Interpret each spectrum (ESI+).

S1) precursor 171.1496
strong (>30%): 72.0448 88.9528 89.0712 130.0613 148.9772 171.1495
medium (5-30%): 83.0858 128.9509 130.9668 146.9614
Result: Likely formula C9H18N2O ([M+H]+, ion C9H19N2O+). Much of the strong signal is not assigned to this ion. It comes off at 4.9 min.

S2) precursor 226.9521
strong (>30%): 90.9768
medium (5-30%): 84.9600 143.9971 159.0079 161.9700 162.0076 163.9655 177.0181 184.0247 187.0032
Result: Likely salt cluster ion: C3HO4F3Na3+. (p = 0.94). It comes off at 5.0 min.

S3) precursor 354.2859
strong (>30%): 103.0755 [C5H11O2+]
medium (5-30%): 59.0497 [C3H7O+] 87.0442 [C4H7O2+] 90.9766 230.1401 308.9009
weak (<5%): 80.9482 97.1006 104.0789 119.0702
Result: Likely formula C17H36O6 ([M+NH4]+, ion C17H40NO6+). (p = 0.84). It comes off at 5.0 min.
Ranked candidates for C17H36O6 [M+NH4]+: CCCCCCOCCOCCOCCOCCOCCOC, p=0.15; not listed, p=0.85

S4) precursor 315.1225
strong (>30%): 149.0600 [C9H9O2+]
medium (5-30%): 105.0336 [C7H5O+] 150.0633
Result: [M+H]+ of C18H18O5; probably Diethylene glycol dibenzoate, O=C(OCCOCCOC(=O)c1ccccc1)c1ccccc1 or a near isomer. (p = 0.89). It comes off at 5.0 min.
Ranked candidates for C18H18O5 [M+H]+: Diethylene glycol dibenzoate, O=C(OCCOCCOC(=O)c1ccccc1)c1ccccc1, p=0.42; not listed, p=0.58

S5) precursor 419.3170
strong (>30%): 57.0705 [C4H9+] 71.0859 [C5H11+] 85.1014 [C6H13+] 149.0236 [C8H5O3+]
medium (5-30%): 80.9479 90.9767 150.0266
weak (<5%): 90.9285 221.8703 234.2682
Result: Likely formula C26H42O4 ([M+H]+, ion C26H43O4+). Class: Benzene and substituted derivatives. (p = 0.97). It comes off at 5.0 min.
Ranked candidates for C26H42O4 [M+H]+: Diisononyl phthalate, CC(C)CCCCCCOC(=O)c1ccccc1C(=O)OCCCCCCC(C)C, p=0.30; Bis(3,5,5-trimethylhexyl) phthalate, CC(CCOC(=O)c1ccccc1C(=O)OCCC(C)CC(C)(C)C)CC(C)(C)C, p=0.05; bis(2,4-dimethylheptyl) benzene-1,2-dicarboxylate, CCCC(C)CC(C)COC(=O)c1ccccc1C(=O)OCC(C)CC(C)CCC, p=0.03; not listed, p=0.62

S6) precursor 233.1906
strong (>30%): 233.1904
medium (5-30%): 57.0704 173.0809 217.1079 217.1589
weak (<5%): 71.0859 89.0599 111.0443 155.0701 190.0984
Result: Ion formula probably C16H25O+. It comes off at 5.0 min.

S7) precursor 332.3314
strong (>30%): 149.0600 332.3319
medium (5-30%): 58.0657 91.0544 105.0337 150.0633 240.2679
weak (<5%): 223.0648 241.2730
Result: The ion is C23H42N+. Much of the strong signal is not assigned to this ion. It comes off at 5.0 min.

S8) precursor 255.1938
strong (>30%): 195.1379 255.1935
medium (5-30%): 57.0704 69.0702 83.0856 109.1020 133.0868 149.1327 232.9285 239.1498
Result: No formula scored well. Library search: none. It comes off at 5.0 min.

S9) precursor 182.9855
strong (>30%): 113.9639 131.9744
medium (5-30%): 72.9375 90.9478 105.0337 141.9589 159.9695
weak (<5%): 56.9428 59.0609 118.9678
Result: Likely inorganic or metal-containing ion. (p = 0.80). It comes off at 5.0 min.

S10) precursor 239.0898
strong (>30%): 105.0339 [C7H5O+] 163.0757 [C10H11O2+ loss of H5NaO3] 239.0894 [precursor]
medium (5-30%): 57.0705 [C4H9+] 59.0497 [C3H7O+] 69.0701 [C5H9+] 83.0858 [C6H11+] 89.0599 [C4H9O2+] 90.9770 133.0860 [C6H13O3+]
Result: Likely formula C10H16O5 ([M+Na]+, ion C10H16NaO5+). This ion alone may not settle the call. (p = 0.74). It comes off at 5.0 min.

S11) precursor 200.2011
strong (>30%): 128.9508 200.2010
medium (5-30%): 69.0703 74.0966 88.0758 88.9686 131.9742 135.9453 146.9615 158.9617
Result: Likely formula C12H25NO ([M+H]+, ion C12H26NO+). It comes off at 5.1 min.

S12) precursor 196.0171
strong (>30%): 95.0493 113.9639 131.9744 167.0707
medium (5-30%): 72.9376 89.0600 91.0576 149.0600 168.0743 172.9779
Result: Likely iron adduct ion: FeC6H10N3O+. (p = 0.83). It comes off at 5.1 min.

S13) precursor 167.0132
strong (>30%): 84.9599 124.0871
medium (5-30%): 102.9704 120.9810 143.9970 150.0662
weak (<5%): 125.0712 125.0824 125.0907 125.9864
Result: Likely calcium adduct ion: CaC5H7N2O2+. (p = 0.89). It comes off at 5.1 min.

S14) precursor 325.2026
strong (>30%): 209.1175 [C12H17O3+] 237.1124 [C13H17O4+ loss of C5H12O]
medium (5-30%): 57.0704 [C4H9+] 153.0545 [C8H9O3+] 210.1201 238.1161 269.1390 [C14H21O5+ loss of C4H8] 293.1732 [C17H25O4+ loss of CH4O]
weak (<5%): 83.0856 [C6H11+] 283.0397
Result: Likely formula C18H28O5 ([M+H]+, ion C18H29O5+). (p = 0.81). It comes off at 5.1 min.

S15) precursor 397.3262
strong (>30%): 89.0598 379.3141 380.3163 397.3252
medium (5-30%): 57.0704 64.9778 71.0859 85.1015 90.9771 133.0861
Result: Mass differences fit H2O to 379.3141. No formula scored well. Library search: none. It comes off at 5.1 min.

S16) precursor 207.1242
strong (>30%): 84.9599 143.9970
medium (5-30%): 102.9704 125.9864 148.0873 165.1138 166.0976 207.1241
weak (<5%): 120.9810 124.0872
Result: Ion formula probably C10H15N4O+. The call may need more than this one scan. Much of the strong signal is not assigned to this ion. It comes off at 5.1 min.

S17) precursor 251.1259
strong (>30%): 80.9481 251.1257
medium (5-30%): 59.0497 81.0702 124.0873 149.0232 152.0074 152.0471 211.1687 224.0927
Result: The ion is C12H20NaO4+. This ion alone may not settle the call. It comes off at 5.1 min.

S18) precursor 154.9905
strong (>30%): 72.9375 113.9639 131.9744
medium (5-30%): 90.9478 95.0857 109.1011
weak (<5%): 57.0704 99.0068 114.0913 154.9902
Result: Likely inorganic or metal-containing ion. (p = 0.80). It comes off at 5.1 min.

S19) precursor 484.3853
strong (>30%): 71.0858 [C5H11+] 85.1015 [C6H13+] 89.0599 [C4H9O2+] 133.0860 [C6H13O3+]
medium (5-30%): 57.0704 [C4H9+] 177.1127 [C8H17O4+] 327.2037 [C14H31O8+] 467.3572 [C24H51O8+ loss of NH3]
weak (<5%): 90.0631 99.1171 [C7H15+]
Result: Tentatively CCCCCCCCCCOCCOCCOCCOCCOCCOCCOCCO or a related isomer (C24H50O8, [M+NH4]+). Class: Organooxygen compounds. (p = 0.67). It comes off at 5.1 min.
Ranked candidates for C24H50O8 [M+NH4]+: CCCCCCCCCCOCCOCCOCCOCCOCCOCCOCCO, p=0.67; not listed, p=0.33

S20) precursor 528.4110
strong (>30%): 71.0859 [C5H11+] 85.1015 [C6H13+] 89.0599 [C4H9O2+] 133.0862 [C6H13O3+]
medium (5-30%): 57.0705 [C4H9+] 83.0859 [C6H11+] 87.0445 [C4H7O2+] 177.1124 [C8H17O4+] 189.7821 419.2328
Result: [M+NH4]+ of C26H54O9; probably CCCCCCCCCCOCCOCCOCCOCCOCCOCCOCCOCCO or a near isomer. (p = 0.70). It comes off at 5.1 min.
Ranked candidates for C26H54O9 [M+NH4]+: CCCCCCCCCCOCCOCCOCCOCCOCCOCCOCCOCCO, p=0.70; not listed, p=0.30

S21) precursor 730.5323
strong (>30%): 59.0497 [C3H7O+] 115.0754 [C6H11O2+] 117.0912 [C6H13O2+]
medium (5-30%): 57.0341 [C3H5O+] 64.9779 97.0653 [C6H9O+] 316.3192 542.3754 654.9177 674.6740
Result: Ion formula probably C36H76NO13+. (p = 0.67). It comes off at 5.1 min.
Ranked candidates for C36H72O13 [M+NH4]+: CC(O)COC(C)COC(C)COC(C)COC(C)COC(C)COC(C)COC(C)COC(C)COC(C)COC(C)COCC1CO1 (in silico), p=0.12; not listed, p=0.88

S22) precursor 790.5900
strong (>30%): 59.0497 [C3H7O+] 117.0911 [C6H13O2+]
medium (5-30%): 57.0341 [C3H5O+] 175.1331 [C9H19O3+]
weak (<5%): 60.0530 115.0756 [C6H11O2+] 118.0944 233.1747 [C12H25O4+]
Result: Likely CC(O)COC(C)COC(C)COC(C)COC(C)COC(C)COC(C)COC(C)COC(C)COC(C)COC(C)COC(C)COC(C)CO (C39H80O14, [M+NH4]+). Class: Organooxygen compounds. (p = 0.77). It comes off at 5.1 min.
Ranked candidates for C39H80O14 [M+NH4]+: CC(O)COC(C)COC(C)COC(C)COC(C)COC(C)COC(C)COC(C)COC(C)COC(C)COC(C)COC(C)COC(C)CO, p=0.77; not listed, p=0.23

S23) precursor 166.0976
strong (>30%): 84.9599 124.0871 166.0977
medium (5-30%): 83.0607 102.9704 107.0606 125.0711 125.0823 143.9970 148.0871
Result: Ion formula probably C8H12N3O+. It comes off at 5.1 min.

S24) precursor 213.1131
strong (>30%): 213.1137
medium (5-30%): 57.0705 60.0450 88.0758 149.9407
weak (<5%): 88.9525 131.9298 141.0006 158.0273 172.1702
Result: Ion formula probably C11H17O4+. The call may need more than this one scan. It comes off at 5.1 min.

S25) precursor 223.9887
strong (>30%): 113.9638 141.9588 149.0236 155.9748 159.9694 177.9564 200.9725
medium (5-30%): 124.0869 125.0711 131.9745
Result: Likely inorganic or metal-containing ion. (p = 0.80). It comes off at 5.2 min.

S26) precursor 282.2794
strong (>30%): 242.2845
medium (5-30%): 57.0704 [C4H9+] 69.0703 [C5H9+] 71.0859 [C5H11+] 83.0858 [C6H11+] 85.1015 [C6H13+] 95.0857 [C7H11+] 282.2780 [precursor]
weak (<5%): 81.0703 135.1174
Result: Ion formula probably C18H36NO+. (p = 0.61). It comes off at 5.2 min.
Ranked candidates for C18H37NO2 [M+H-H2O]+: N-[(2S,3R)-3-hydroxyhexadecan-2-yl]acetamide, CCCCCCCCCCCCCC(O)C(C)NC(C)=O, p=0.16; N-(16-hydroxyhexadecyl)acetamide, CC(=O)NCCCCCCCCCCCCCCCCO, p=0.05; N-(1-hydroxyhexadecan-2-yl)acetamide, CCCCCCCCCCCCCCC(CO)NC(C)=O, p=0.03; not listed, p=0.76

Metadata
MS platform: Q Exactive
Sample: material: water; run type: medium control
Project: ONR RatStudy
MassIVE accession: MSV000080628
